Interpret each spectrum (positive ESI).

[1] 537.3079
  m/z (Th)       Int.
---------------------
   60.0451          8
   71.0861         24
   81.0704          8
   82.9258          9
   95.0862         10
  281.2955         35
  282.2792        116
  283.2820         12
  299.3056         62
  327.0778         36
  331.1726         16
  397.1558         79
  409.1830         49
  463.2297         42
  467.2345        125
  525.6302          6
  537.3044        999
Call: Fragments with one fitting formula: 95.0862 C7H11+, 81.0704 C6H9+, 71.0861 C5H11+, 60.0451 C2H6NO+. RT 7.6 min.

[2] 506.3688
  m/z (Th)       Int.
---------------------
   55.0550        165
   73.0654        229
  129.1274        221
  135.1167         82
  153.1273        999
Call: Formula candidates: C26H52NO8+ 0.84. If C26H52NO8+: fragments: 153.1273 C10H17O+, 135.1167 C10H15+, 129.1274 C8H17O+, 73.0654 C4H9O+, 55.0550 C4H7+. RT 7.8 min.

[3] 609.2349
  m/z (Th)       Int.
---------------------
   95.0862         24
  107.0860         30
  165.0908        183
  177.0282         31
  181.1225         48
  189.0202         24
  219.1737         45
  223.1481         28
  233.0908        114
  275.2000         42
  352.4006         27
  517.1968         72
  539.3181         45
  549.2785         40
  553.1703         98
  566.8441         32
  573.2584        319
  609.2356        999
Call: Mass differences fit HCl to 573.2584. Fragments with one fitting formula: 107.0860 C8H11+, 95.0862 C7H11+. RT 8.0 min.

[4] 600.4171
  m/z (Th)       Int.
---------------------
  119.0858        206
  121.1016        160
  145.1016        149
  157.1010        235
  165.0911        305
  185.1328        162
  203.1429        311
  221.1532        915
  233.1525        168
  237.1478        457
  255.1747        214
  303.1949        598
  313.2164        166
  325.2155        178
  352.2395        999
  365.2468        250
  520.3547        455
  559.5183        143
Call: Fragments with one fitting formula: 157.1010 C12H13+, 145.1016 C11H13+, 121.1016 C9H13+, 119.0858 C9H11+. Formula candidates: C36H59NO4P+ 0.17. RT 8.1 min.

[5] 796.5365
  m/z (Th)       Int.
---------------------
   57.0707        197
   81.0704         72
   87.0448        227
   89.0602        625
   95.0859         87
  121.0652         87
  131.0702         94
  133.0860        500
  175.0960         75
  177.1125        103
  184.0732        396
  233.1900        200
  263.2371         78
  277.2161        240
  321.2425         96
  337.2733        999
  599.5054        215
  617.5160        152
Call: Fragments with one fitting formula: 121.0652 C8H9O+, 95.0859 C7H11+, 89.0602 C4H9O2+, 87.0448 C4H7O2+, 81.0704 C6H9+, 57.0707 C4H9+. Possible markers: 89.0602 (polyethylene glycol unit). RT 8.1 min.

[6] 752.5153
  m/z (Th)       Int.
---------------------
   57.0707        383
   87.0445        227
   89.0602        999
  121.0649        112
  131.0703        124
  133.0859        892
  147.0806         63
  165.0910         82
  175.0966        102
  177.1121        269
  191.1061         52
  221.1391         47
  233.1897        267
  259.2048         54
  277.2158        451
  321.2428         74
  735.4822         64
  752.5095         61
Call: Likely CC(C)(C)CC(C)(C)c1ccc(OCCOCCOCCOCCOCCOCCOCCOCCOCCOCCOCCOCCO)cc1 (C38H70O13, [M+NH4]+). Estimated probability 0.73. RT 8.1 min.
Fragment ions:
  57.0707 C4H9+ (*C(C)(C)C)
  87.0445 C4H7O2+
  89.0602 C4H9O2+ (*CCOCCO)
  121.0649 C8H9O+
  131.0703 C6H11O3+
  133.0859 C6H13O3+ (*CCOCCOCCO)
  147.0806 C10H11O+
  165.0910 C10H13O2+
  175.0966 C8H15O4+
  177.1121 C8H17O4+ (*CCOCCOCCOCCO)
  191.1061 C12H15O2+
  221.1391 C10H21O5+ (*CCOCCOCCOCCOCCO)
  233.1897 C16H25O+ (*CCOc1ccc(C(C)(C)CC(C)(C)C)cc1)
  259.2048 C18H27O+
  277.2158 C18H29O2+ (*CCOCCOc1ccc(C(C)(C)CC(C)(C)C)cc1)
  321.2428 C20H33O3+ (*CCOCCOCCOc1ccc(C(C)(C)CC(C)(C)C)cc1)
  752.5095 C38H74NO13+ (precursor)
Structure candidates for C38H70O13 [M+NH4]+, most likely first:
  CC(C)(C)CC(C)(C)c1ccc(OCCOCCOCCOCCOCCOCCOCCOCCOCCOCCOCCOCCO)cc1: 73%
  CCCCCCCCc1ccc(OCCOCCOCCOCCOCCOCCOCCOCCOCCOCCOCCOCCO)cc1: 4%
  other: 23%

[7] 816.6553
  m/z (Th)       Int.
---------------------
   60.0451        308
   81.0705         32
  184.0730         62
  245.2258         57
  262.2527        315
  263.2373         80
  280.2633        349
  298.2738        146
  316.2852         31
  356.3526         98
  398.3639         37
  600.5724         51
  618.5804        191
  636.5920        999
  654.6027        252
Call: A weak lead: HexCer 40:1;O4, C46H89NO10, [M+H]+. Estimated probability 0.67. RT 8.1 min.
Fragment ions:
  60.0451 C2H6NO+
  245.2258 C18H29+
  262.2527 C18H32N+
  263.2373 C18H31O+
  280.2633 C18H34NO+
  298.2738 C18H36NO2+
  356.3526 C22H46NO2+
  618.5804 C40H76NO3+ (loss of C6H14O7)
  636.5920 C40H78NO4+ (loss of C6H12O6)
  654.6027 C40H80NO5+ (loss of C6H10O5)

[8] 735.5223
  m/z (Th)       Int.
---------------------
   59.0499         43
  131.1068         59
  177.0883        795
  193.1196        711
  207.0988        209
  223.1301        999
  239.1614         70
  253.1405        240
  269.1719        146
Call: Formula candidates: C37H76NaO12+ 0.23. RT 8.1 min.

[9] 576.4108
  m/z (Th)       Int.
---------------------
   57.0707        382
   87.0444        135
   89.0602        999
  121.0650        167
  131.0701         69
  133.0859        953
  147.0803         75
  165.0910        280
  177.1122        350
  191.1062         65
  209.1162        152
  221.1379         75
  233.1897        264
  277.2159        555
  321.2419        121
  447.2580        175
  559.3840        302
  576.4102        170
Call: Tentatively Anapoe-X-114, CC(C)(C)CC(C)(C)c1ccc(OCCOCCOCCOCCOCCOCCOCCOCCO)cc1 (C30H54O9, [M+NH4]+). Estimated probability 0.54. RT 8.2 min.
Fragment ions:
  57.0707 C4H9+
  87.0444 C4H7O2+
  89.0602 C4H9O2+
  121.0650 C8H9O+
  131.0701 C6H11O3+
  133.0859 C6H13O3+
  147.0803 C10H11O+
  165.0910 C10H13O2+
  177.1122 C8H17O4+
  191.1062 C12H15O2+
  221.1379 C10H21O5+
  233.1897 C16H25O+
  277.2159 C18H29O2+
  447.2580 C22H39O9+ (loss of C8H19N)
  559.3840 C30H55O9+ (loss of NH3)
  576.4102 C30H58NO9+ (precursor)
Structure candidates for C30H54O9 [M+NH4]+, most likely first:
  Anapoe-X-114, CC(C)(C)CC(C)(C)c1ccc(OCCOCCOCCOCCOCCOCCOCCOCCO)cc1: 54%
  CCCCCCCCc1ccc(OCCOCCOCCOCCOCCOCCOCCOCCO)cc1: 11%
  other: 35%

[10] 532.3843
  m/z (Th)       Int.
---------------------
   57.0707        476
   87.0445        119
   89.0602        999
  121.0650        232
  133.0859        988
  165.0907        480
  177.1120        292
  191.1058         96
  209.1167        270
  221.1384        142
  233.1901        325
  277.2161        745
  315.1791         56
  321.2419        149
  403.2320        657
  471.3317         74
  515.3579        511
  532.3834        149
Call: Likely CC(C)(C)CC(C)(C)c1ccc(OCCOCCOCCOCCOCCOCCOCCO)cc1 (C28H50O8, [M+NH4]+). Likely class: Benzene and substituted derivatives. Estimated probability 0.79. RT 8.2 min.
Fragment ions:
  57.0707 C4H9+ (*C(C)(C)C)
  87.0445 C4H7O2+
  121.0650 C8H9O+
  165.0907 C10H13O2+
  209.1167 C12H17O3+
  233.1901 C16H25O+ (*CCOc1ccc(C(C)(C)CC(C)(C)C)cc1)
  277.2161 C18H29O2+ (*CCOCCOc1ccc(C(C)(C)CC(C)(C)C)cc1)
  403.2320 C20H35O8+ (*c1ccc(OCCOCCOCCOCCOCCOCCOCCO)cc1)
  471.3317 C26H47O7+ (*OCCOCCOCCOCCOCCOCCOc1ccc(C(C)(C)CC(C)(C)C)cc1)
  515.3579 C28H51O8+ (loss of NH3)
  532.3834 C28H54NO8+ (precursor)
Structure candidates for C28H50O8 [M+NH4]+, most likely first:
  CC(C)(C)CC(C)(C)c1ccc(OCCOCCOCCOCCOCCOCCOCCO)cc1: 79%
  other: 21%

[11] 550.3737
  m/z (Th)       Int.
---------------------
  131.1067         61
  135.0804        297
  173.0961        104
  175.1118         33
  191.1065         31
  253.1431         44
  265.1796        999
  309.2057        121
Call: Tentatively CCCCOCCOCC(O)COc1ccc(C(C)(C)c2ccc(OCC(O)COCCCC)cc2)cc1 (C31H48O7, [M+NH4]+). Estimated probability 0.65. RT 8.4 min.
Fragment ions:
  131.1067 C7H15O2+
  135.0804 C9H11O+
  173.0961 C12H13O+
  253.1431 C14H21O4+
  265.1796 C16H25O3+
  309.2057 C18H29O4+
Structure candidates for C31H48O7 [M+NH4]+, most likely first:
  CCCCOCCOCC(O)COc1ccc(C(C)(C)c2ccc(OCC(O)COCCCC)cc2)cc1: 65%
  CC(C)COCCOCC(O)COc1ccc(C(C)(C)c2ccc(OCC(O)COCC(C)C)cc2)cc1 (in silico): 3%
  other: 32%

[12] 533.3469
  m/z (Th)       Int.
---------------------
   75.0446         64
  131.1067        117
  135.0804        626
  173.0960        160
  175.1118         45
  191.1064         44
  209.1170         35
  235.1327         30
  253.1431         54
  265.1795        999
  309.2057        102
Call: Likely CCCCOCCOCC(O)COc1ccc(C(C)(C)c2ccc(OCC(O)COCCCC)cc2)cc1 (C31H48O7, [M+H]+). Likely class: Benzene and substituted derivatives. Estimated probability 0.74. RT 8.4 min.
Fragment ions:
  75.0446 C3H7O2+
  131.1067 C7H15O2+
  135.0804 C9H11O+
  173.0960 C12H13O+
  175.1118 C12H15O+
  191.1064 C12H15O2+
  253.1431 C14H21O4+
  265.1795 C16H25O3+ (*C(C)(C)c1ccc(OCC(O)COCCCC)cc1)
  309.2057 C18H29O4+ (*C(C)(C)c1ccc(OCC(O)COCCOCCCC)cc1)
Structure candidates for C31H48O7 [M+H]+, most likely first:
  CCCCOCCOCC(O)COc1ccc(C(C)(C)c2ccc(OCC(O)COCCCC)cc2)cc1: 74%
  other: 26%

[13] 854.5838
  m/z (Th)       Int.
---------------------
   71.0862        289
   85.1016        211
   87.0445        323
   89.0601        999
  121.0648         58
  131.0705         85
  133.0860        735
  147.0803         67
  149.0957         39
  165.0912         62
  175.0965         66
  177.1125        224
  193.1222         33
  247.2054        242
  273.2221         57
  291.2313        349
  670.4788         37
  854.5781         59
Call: [M+NH4]+ of C43H80O15; a weak lead is CCCCCCCCCc1ccc(OCCOCCOCCOCCOCCOCCOCCOCCOCCOCCOCCOCCOCCOCCO)cc1 or something close to it. Estimated probability 0.52. RT 8.4 min.
Fragment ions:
  71.0862 C5H11+
  85.1016 C6H13+
  87.0445 C4H7O2+
  89.0601 C4H9O2+
  121.0648 C8H9O+
  131.0705 C6H11O3+
  133.0860 C6H13O3+
  147.0803 C10H11O+
  165.0912 C10H13O2+
  175.0965 C8H15O4+
  177.1125 C8H17O4+
  247.2054 C17H27O+
  273.2221 C19H29O+
  291.2313 C19H31O2+
  854.5781 C43H84NO15+ (precursor)
Structure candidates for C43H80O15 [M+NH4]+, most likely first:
  CCCCCCCCCc1ccc(OCCOCCOCCOCCOCCOCCOCCOCCOCCOCCOCCOCCOCCOCCO)cc1: 33%
  CCC(C)CCC(CC)c1ccc(OCCOCCOCCOCCOCCOCCOCCOCCOCCOCCOCCOCCOCCOCCO)cc1: 6%
  CCCCCCC(C)(C)c1ccc(OCCOCCOCCOCCOCCOCCOCCOCCOCCOCCOCCOCCOCCOCCO)cc1: 4%
  other: 57%

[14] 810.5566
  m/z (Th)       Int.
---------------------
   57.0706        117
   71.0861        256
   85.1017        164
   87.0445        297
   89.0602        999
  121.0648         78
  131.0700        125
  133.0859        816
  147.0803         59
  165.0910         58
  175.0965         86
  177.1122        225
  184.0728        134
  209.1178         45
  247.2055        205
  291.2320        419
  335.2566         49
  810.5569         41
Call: [M+NH4]+ of C41H76O14; a weak lead is CCCCCCCCCc1ccc(OCCOCCOCCOCCOCCOCCOCCOCCOCCOCCOCCOCCOCCO)cc1 or something close to it. Estimated probability 0.52. RT 8.4 min.
Fragment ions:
  57.0706 C4H9+
  71.0861 C5H11+
  85.1017 C6H13+
  87.0445 C4H7O2+
  89.0602 C4H9O2+
  121.0648 C8H9O+
  131.0700 C6H11O3+
  133.0859 C6H13O3+
  147.0803 C10H11O+
  165.0910 C10H13O2+
  175.0965 C8H15O4+
  177.1122 C8H17O4+
  184.0728 C9H12O4+•
  209.1178 C12H17O3+
  247.2055 C17H27O+
  291.2320 C19H31O2+
  810.5569 C41H80NO14+ (precursor)
Structure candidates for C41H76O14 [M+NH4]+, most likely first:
  CCCCCCCCCc1ccc(OCCOCCOCCOCCOCCOCCOCCOCCOCCOCCOCCOCCOCCO)cc1: 23%
  CCCCCCC(C)(C)c1ccc(OCCOCCOCCOCCOCCOCCOCCOCCOCCOCCOCCOCCOCCO)cc1: 5%
  CCC(C)CCC(CC)c1ccc(OCCOCCOCCOCCOCCOCCOCCOCCOCCOCCOCCOCCOCCO)cc1: 5%
  CCCCCC(C)(CC)c1ccc(OCCOCCOCCOCCOCCOCCOCCOCCOCCOCCOCCOCCOCCO)cc1: 3%
  other: 64%

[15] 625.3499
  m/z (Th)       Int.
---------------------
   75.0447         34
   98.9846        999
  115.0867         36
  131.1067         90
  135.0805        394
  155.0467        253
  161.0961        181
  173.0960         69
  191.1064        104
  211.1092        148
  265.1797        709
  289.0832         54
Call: Ion formula probably C33H54O9P+. Estimated probability 0.72. RT 8.4 min.
Fragment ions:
  98.9846 H4O4P+
  131.1067 C7H15O2+
  135.0805 C9H11O+
  155.0467 C4H12O4P+
  161.0961 C11H13O+
  173.0960 C12H13O+
  191.1064 C12H15O2+
  211.1092 C8H20O4P+
  265.1797 C16H25O3+
  289.0832 C12H18O6P+

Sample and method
Species: Vaccinium angustifolium
MS platform: Orbitrap Fusion
Setting: botanical garden, adult live plants
Material: leaf
Study: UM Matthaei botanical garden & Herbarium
